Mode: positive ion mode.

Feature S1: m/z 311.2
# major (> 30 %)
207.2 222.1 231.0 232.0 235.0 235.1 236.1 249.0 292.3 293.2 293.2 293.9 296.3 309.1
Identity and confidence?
Tentative composition C18H31O4+. This scan alone may not settle the call. Eluted at 4.5 min.

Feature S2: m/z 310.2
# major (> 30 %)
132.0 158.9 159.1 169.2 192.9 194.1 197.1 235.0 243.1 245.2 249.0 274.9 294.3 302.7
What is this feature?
Tentative composition C18H32NO3+. This scan alone may not settle the call. Eluted at 3.7 min.

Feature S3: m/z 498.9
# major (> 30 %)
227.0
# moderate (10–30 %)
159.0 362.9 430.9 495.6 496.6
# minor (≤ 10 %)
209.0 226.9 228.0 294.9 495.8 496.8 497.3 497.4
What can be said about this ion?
Likely inorganic or metal-containing ion. Eluted at 12.5 min.

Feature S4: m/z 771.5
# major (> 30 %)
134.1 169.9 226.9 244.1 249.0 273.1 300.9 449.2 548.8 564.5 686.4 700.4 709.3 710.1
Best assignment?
Tentative composition C41H67N6O8+. Another ion of the same compound would help confirm this. Eluted at 6.0 min.

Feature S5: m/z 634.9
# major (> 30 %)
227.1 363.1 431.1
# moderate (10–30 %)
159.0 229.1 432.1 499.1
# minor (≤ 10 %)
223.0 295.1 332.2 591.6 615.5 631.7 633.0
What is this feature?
Likely inorganic or metal-containing ion. This scan alone may not settle the call. Eluted at 11.8 min.

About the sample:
Organism or sample type: Cyanobacteria
Instrument: maXis
Preparation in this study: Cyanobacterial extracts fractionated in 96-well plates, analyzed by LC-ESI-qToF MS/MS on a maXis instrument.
Method: LC-ESI-qToF MS/MS, maXis
Data set: Cyanobacteria
